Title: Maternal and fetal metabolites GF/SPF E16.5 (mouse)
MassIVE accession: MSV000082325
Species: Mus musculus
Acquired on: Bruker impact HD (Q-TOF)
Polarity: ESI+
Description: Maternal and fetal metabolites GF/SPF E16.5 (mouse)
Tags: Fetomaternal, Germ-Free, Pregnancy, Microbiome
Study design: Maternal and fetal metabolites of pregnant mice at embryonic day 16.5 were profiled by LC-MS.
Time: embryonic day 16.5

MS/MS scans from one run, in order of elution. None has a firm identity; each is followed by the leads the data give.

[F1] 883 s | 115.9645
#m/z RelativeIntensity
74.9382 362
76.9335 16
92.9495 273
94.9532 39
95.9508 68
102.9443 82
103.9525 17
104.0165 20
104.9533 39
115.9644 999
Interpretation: Likely inorganic or metal-containing ion. Estimated probability 0.80.

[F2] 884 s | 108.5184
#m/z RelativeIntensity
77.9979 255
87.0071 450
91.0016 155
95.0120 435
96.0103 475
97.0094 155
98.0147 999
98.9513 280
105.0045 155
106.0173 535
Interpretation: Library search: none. Formula: undetermined.

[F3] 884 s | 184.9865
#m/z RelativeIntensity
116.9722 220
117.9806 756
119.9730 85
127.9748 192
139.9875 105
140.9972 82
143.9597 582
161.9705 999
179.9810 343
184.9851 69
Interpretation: Likely inorganic or metal-containing ion. Estimated probability 0.80.

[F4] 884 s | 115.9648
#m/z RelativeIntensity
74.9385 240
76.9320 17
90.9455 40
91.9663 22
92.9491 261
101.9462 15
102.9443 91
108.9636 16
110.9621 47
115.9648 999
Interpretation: Likely inorganic or metal-containing ion. Estimated probability 0.80.

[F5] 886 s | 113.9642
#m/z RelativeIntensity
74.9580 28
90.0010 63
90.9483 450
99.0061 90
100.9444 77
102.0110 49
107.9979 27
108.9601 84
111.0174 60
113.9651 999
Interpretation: Likely inorganic or metal-containing ion. Estimated probability 0.80.

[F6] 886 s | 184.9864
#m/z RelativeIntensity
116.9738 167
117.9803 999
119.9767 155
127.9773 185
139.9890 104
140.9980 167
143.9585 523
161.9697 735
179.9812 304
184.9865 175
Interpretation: Likely inorganic or metal-containing ion. Estimated probability 0.80.

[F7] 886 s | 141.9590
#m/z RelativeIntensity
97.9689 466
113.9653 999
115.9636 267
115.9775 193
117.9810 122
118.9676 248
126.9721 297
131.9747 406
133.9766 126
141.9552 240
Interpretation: Likely inorganic or metal-containing ion. Estimated probability 0.80.

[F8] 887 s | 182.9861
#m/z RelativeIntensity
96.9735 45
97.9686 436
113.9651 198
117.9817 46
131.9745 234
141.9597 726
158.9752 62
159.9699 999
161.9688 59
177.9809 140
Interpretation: Likely inorganic or metal-containing ion. Estimated probability 0.80.

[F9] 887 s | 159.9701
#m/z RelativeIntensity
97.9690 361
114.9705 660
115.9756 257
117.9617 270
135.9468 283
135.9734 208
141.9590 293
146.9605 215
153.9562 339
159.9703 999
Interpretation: Likely inorganic or metal-containing ion. Estimated probability 0.80.

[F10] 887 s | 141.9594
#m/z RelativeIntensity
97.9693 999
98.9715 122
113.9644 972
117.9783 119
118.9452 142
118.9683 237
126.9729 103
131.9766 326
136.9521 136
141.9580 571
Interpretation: Likely inorganic or metal-containing ion. Estimated probability 0.80.

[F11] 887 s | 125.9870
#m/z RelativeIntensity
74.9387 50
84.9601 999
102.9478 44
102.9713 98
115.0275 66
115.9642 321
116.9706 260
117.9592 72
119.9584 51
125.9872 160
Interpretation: Likely inorganic or metal-containing ion. Estimated probability 0.80.

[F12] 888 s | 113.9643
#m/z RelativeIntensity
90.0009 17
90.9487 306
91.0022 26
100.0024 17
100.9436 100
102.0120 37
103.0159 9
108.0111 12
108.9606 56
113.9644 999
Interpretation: Likely inorganic or metal-containing ion. Estimated probability 0.80.

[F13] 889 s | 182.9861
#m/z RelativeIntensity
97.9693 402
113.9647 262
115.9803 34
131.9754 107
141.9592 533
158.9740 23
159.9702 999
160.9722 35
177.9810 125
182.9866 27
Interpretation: Likely inorganic or metal-containing ion. Estimated probability 0.80.

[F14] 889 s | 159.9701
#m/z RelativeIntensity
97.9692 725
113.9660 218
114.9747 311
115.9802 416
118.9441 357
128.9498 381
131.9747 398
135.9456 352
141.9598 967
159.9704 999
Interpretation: Likely inorganic or metal-containing ion. Estimated probability 0.80.

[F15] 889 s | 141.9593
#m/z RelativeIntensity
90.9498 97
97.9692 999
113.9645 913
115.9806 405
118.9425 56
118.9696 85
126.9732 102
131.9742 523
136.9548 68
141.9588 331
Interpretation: Likely inorganic or metal-containing ion. Estimated probability 0.80.

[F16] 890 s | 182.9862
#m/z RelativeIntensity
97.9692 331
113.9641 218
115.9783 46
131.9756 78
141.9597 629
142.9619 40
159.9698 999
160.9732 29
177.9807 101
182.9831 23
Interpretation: Likely inorganic or metal-containing ion. Estimated probability 0.80.

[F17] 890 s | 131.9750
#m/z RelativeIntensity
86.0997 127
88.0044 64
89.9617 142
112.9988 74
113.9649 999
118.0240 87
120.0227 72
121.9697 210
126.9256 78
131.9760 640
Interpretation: Likely inorganic or metal-containing ion. Estimated probability 0.80.

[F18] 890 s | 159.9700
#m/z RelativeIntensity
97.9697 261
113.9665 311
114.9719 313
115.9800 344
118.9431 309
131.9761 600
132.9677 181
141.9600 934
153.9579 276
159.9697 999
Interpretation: Likely inorganic or metal-containing ion. Estimated probability 0.80.

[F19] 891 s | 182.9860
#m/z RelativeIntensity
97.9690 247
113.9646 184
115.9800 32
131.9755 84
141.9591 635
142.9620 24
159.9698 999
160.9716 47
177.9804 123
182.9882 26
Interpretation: Likely inorganic or metal-containing ion. Estimated probability 0.80.

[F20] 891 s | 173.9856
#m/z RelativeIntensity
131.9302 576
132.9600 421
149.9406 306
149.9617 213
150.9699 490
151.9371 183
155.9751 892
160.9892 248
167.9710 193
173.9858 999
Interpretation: Best ion formula, uncertain: C5H4NO4S+.

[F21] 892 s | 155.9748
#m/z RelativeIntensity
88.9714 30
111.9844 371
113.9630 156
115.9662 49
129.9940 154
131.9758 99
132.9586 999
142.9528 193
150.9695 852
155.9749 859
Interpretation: Likely inorganic or metal-containing ion. Estimated probability 0.80.

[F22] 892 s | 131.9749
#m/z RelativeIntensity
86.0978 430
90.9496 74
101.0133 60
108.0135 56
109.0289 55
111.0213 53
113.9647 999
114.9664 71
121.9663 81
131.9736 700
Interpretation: Likely inorganic or metal-containing ion. Estimated probability 0.80.

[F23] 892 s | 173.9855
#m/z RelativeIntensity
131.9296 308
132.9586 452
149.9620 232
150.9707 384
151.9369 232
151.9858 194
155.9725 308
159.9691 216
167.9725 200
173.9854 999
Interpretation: Best ion formula, uncertain: C5H4NO4S+. Some main peaks are unassigned, so the spectrum may be mixed.

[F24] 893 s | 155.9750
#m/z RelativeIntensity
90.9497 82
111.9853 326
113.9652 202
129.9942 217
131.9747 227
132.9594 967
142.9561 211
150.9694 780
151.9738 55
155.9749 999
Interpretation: Likely inorganic or metal-containing ion. Estimated probability 0.80.

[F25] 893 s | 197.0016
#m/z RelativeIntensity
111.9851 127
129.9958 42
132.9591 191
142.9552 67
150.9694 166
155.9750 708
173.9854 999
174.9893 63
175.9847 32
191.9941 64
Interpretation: Likely inorganic or metal-containing ion. Estimated probability 0.80.

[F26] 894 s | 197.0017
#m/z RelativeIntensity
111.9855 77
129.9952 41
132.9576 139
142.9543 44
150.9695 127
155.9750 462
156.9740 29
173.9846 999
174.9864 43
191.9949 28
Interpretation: Likely inorganic or metal-containing ion. Estimated probability 0.80.

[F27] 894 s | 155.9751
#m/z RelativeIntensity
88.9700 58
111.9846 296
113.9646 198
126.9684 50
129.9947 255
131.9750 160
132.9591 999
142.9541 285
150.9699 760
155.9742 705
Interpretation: Likely inorganic or metal-containing ion. Estimated probability 0.80.

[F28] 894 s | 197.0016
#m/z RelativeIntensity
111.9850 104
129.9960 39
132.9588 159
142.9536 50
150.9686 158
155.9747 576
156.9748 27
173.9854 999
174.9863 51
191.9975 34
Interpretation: Likely inorganic or metal-containing ion. Estimated probability 0.80.

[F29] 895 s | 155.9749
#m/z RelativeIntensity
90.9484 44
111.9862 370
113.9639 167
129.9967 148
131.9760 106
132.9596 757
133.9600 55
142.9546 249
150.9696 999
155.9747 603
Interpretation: Likely inorganic or metal-containing ion. Estimated probability 0.80.

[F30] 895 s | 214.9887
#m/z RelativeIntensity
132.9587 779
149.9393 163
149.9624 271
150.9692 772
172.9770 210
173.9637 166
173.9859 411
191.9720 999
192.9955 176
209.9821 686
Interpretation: Likely inorganic or metal-containing ion. Estimated probability 0.80.

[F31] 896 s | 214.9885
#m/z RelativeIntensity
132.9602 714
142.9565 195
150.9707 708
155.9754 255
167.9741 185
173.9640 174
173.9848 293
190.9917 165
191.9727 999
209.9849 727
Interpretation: Likely inorganic or metal-containing ion. Estimated probability 0.80.

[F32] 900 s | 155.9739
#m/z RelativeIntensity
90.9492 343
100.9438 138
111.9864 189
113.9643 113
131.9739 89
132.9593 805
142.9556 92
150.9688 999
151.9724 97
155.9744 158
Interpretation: Likely inorganic or metal-containing ion. Estimated probability 0.80.

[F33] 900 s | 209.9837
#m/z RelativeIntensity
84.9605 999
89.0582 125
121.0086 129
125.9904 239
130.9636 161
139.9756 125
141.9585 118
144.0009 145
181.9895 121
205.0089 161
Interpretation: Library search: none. Formula: undetermined. Precursor loses CO to 181.9895.

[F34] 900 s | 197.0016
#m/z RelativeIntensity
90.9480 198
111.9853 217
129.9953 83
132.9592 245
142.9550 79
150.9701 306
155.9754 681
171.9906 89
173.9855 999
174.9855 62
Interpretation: Likely inorganic or metal-containing ion. Estimated probability 0.80.
